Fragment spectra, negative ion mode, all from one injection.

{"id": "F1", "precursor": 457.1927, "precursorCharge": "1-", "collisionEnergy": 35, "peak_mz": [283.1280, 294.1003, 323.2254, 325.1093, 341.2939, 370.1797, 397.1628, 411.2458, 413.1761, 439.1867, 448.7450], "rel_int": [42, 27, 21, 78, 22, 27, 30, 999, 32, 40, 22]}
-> Best ion formula, uncertain: C18H33O13-. This ion alone may not settle the call. Some main peaks are unassigned, so the spectrum may be mixed. Elutes at 1900 s.

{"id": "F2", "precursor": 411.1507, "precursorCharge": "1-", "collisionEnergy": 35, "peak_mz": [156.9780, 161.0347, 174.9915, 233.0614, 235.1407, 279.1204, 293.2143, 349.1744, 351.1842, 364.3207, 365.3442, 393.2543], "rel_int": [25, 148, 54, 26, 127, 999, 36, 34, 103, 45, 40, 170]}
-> Best ion formula, uncertain: C16H27O12-. A better scan would help confirm this. Some main peaks are unassigned, so the spectrum may be mixed. Elutes at 1904 s.

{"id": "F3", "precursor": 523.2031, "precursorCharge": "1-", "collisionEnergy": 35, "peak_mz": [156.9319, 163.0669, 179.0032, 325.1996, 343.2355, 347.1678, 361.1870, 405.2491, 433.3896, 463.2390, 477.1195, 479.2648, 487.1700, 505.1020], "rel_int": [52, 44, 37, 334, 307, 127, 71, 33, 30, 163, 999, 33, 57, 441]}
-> Best ion formula, uncertain: C22H35O14-. A better scan would help confirm this. Some main peaks are unassigned, so the spectrum may be mixed. Elutes at 1905 s.

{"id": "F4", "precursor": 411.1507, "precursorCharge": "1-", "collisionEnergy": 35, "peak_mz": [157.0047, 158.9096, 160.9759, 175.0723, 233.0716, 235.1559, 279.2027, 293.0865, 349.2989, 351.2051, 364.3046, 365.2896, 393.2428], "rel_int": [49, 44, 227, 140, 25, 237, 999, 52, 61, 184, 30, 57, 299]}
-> Best ion formula, uncertain: C16H27O12-. A better scan would help confirm this. Some main peaks are unassigned, so the spectrum may be mixed. Elutes at 1906 s.

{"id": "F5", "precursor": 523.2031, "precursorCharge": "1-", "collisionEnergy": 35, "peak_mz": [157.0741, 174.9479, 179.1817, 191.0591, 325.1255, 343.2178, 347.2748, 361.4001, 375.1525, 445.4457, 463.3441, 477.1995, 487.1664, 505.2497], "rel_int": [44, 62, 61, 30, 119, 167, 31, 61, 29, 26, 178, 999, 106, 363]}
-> Best ion formula, uncertain: C22H35O14-. Confidence 0.87. Elutes at 1907 s.
Peaks:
  m/z 477.1995 C21H33O12- loss of CH2O2

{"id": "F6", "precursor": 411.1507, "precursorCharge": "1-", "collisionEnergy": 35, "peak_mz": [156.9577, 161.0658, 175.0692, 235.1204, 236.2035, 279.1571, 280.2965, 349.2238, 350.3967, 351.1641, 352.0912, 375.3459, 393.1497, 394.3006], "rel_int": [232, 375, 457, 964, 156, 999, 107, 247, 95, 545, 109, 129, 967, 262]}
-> Best ion formula, uncertain: C16H27O12-. A better scan would help confirm this. Some main peaks are unassigned, so the spectrum may be mixed. Elutes at 1909 s.

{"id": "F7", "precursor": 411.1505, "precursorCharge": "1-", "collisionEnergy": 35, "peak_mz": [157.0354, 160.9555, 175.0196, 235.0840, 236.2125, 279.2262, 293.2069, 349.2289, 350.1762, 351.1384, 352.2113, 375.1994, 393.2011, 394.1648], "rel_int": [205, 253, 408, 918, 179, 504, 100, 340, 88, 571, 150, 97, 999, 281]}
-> Best ion formula, uncertain: C16H27O12-. A better scan would help confirm this. Some main peaks are unassigned, so the spectrum may be mixed. Elutes at 1911 s.

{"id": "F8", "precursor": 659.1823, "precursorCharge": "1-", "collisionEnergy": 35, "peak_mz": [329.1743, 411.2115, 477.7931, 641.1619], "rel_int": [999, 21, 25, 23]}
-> Best ion formula, uncertain: C28H35O18-. A better scan would help confirm this. Elutes at 1912 s.

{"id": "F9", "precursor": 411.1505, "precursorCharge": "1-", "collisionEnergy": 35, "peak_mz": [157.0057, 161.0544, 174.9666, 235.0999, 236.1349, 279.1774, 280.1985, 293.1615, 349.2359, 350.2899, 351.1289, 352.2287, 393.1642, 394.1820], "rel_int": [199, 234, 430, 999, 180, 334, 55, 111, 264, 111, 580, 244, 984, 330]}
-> Best ion formula, uncertain: C16H27O12-. Some main peaks are unassigned, so the spectrum may be mixed. Elutes at 1914 s.

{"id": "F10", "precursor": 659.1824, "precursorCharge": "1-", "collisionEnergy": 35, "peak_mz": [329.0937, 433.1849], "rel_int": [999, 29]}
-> Best ion formula, uncertain: C28H35O18-. A better scan would help confirm this. Some main peaks are unassigned, so the spectrum may be mixed. Elutes at 1916 s.

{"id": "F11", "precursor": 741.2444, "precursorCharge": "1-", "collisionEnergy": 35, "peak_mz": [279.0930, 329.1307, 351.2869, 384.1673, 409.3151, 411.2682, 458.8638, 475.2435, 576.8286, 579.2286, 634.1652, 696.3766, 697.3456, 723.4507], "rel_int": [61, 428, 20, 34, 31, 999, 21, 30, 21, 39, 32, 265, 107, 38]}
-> Tentative formulas, best first: C24H46N4O20P- (64% of fragment height). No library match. Elutes at 1916 s.

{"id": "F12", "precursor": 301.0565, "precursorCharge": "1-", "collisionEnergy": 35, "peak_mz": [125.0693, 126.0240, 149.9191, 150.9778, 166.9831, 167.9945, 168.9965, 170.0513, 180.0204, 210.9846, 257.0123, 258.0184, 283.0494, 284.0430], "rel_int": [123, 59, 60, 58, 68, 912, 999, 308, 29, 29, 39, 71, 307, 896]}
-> Ion formula C12H13O9-; adduct and structure open. A better scan would help confirm this. Some main peaks are unassigned, so the spectrum may be mixed. Elutes at 1919 s.

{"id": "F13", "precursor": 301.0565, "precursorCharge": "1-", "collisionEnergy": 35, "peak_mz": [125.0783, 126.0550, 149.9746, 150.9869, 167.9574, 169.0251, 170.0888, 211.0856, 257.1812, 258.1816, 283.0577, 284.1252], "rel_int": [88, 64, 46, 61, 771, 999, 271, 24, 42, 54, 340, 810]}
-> Ion formula C12H13O9-; adduct and structure open. A better scan would help confirm this. Some main peaks are unassigned, so the spectrum may be mixed. Elutes at 1921 s.

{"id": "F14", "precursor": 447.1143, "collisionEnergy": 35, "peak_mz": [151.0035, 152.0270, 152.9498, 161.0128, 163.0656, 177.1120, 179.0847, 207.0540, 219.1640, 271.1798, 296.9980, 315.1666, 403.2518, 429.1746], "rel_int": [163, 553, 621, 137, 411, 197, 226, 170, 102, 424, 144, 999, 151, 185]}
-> Best ion formula, uncertain: C18H23O13-. A better scan would help confirm this. Some main peaks are unassigned, so the spectrum may be mixed. Elutes at 1928 s.

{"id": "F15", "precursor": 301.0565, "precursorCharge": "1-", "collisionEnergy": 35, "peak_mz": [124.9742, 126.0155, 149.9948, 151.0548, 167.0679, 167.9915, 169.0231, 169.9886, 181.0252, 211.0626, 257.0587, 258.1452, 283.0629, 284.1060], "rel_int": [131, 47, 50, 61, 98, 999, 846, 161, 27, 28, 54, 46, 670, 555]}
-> Ion formula C12H13O9-; adduct and structure open. A better scan would help confirm this. Some main peaks are unassigned, so the spectrum may be mixed. Elutes at 1929 s.

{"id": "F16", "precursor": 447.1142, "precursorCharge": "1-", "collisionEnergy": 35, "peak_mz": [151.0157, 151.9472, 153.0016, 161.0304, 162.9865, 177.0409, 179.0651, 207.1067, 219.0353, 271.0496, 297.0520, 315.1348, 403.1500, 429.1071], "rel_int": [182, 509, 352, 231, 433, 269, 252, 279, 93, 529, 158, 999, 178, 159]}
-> Best ion formula, uncertain: C18H23O13-. A better scan would help confirm this. Some main peaks are unassigned, so the spectrum may be mixed. Elutes at 1930 s.

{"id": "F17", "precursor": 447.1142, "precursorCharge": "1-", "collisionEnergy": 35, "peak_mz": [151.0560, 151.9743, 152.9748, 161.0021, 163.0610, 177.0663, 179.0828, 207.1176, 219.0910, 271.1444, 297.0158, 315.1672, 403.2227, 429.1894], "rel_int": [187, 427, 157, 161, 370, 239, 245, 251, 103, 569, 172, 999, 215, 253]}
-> Best ion formula, uncertain: C18H23O13-. A better scan would help confirm this. Some main peaks are unassigned, so the spectrum may be mixed. Elutes at 1933 s.

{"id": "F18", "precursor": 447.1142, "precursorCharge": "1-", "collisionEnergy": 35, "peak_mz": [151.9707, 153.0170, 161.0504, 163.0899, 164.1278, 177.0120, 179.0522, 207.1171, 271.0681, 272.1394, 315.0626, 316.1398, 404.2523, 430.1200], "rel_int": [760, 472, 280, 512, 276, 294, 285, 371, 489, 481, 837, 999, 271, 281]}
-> Best ion formula, uncertain: C18H23O13-. A better scan would help confirm this. Some main peaks are unassigned, so the spectrum may be mixed. Elutes at 1933 s.

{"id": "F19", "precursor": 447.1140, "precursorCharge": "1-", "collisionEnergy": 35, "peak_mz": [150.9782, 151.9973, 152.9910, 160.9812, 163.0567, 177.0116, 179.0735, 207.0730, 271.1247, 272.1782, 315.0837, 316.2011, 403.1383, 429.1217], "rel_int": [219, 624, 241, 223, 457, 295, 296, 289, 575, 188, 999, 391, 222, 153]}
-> Best ion formula, uncertain: C18H23O13-. A better scan would help confirm this. Some main peaks are unassigned, so the spectrum may be mixed. Elutes at 1935 s.

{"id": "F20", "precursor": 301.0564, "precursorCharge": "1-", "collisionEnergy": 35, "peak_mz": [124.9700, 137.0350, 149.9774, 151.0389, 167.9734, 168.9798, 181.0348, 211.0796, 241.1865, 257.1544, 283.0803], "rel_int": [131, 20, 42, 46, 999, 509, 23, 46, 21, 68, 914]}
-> Likely inorganic or metal-containing ion. Confidence 0.80. Elutes at 1940 s.

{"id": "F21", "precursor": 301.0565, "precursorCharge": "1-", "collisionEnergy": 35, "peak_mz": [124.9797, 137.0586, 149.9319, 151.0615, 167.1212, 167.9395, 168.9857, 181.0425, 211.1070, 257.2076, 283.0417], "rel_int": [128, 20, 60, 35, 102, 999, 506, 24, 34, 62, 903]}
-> Ion formula C12H13O9-; adduct and structure open. A better scan would help confirm this. Some main peaks are unassigned, so the spectrum may be mixed. Elutes at 1942 s.

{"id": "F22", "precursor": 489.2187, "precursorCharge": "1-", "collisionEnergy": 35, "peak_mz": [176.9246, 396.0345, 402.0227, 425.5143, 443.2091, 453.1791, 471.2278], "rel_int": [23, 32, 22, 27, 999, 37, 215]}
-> Tentative formulas, best first: C27H32F3N2OS- (32% of fragment height). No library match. Elutes at 1944 s.

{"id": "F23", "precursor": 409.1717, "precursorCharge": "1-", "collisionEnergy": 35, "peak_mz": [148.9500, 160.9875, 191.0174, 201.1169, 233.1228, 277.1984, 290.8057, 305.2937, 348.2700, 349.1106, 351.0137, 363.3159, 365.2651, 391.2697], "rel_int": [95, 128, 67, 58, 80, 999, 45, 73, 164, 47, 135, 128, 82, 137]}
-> Best ion formula, uncertain: C17H29O11-. This ion alone may not settle the call. Some main peaks are unassigned, so the spectrum may be mixed. Elutes at 1946 s.

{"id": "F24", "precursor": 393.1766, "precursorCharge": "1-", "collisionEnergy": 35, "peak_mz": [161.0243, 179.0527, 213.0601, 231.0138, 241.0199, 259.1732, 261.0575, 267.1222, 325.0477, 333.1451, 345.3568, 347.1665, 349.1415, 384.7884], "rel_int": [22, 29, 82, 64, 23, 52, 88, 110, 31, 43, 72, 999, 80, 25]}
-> Ion C17H29O10-, likely [M+HCOO]- of C16H28O8; structure open. Elutes at 1950 s.

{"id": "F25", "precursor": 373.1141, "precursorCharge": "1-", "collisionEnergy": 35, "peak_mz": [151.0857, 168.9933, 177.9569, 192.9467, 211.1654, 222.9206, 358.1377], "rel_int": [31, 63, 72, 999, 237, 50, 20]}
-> Best ion formula, uncertain: C16H21O10-. A better scan would help confirm this. Some main peaks are unassigned, so the spectrum may be mixed. Elutes at 1953 s.

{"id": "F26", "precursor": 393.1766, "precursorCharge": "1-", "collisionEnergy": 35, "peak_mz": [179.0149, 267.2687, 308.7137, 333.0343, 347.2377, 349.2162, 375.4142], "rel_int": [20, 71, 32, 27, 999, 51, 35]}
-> Best ion formula, uncertain: C17H29O10-. A better scan would help confirm this. Some main peaks are unassigned, so the spectrum may be mixed. Elutes at 1955 s.

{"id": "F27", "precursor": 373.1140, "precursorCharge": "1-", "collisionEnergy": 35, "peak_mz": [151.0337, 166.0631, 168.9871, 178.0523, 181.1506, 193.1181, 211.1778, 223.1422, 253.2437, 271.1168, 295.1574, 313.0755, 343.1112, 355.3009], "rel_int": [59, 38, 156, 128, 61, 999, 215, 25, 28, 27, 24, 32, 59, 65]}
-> Best ion formula, uncertain: C16H21O10-. A better scan would help confirm this. Some main peaks are unassigned, so the spectrum may be mixed. Elutes at 1956 s.

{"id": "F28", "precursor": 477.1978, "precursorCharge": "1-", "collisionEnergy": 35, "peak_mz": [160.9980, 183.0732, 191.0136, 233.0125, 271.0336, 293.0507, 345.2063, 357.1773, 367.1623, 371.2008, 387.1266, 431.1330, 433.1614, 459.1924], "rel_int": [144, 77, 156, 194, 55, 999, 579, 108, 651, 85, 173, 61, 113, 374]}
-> Best ion formula, uncertain: C21H33O12-. This ion alone may not settle the call. Confidence 0.61. Elutes at 1963 s.
Peaks:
  m/z 293.0507 C10H13O10- loss of C11H20O2
  m/z 357.1773 C14H29O10- loss of C7H4O2
  m/z 367.1623 C15H27O10- loss of C6H6O2

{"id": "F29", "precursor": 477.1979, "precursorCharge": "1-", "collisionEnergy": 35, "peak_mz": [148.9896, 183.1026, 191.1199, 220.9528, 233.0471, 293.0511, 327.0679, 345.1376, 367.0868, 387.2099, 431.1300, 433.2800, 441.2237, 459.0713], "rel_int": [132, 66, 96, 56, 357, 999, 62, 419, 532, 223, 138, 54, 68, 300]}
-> Best ion formula, uncertain: C21H33O12-. This ion alone may not settle the call. Elutes at 1965 s.

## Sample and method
Listed for the study as a whole: Petroselinum crispum, blank sample
Acquired on: LTQ-FT (Thermo Fisher Scientific)
Sample: organism: Petroselinum crispum; cultivar: Paramount; treatment: greenhouse grown, 34S labeled
Title: LC-MS analysis of parsley
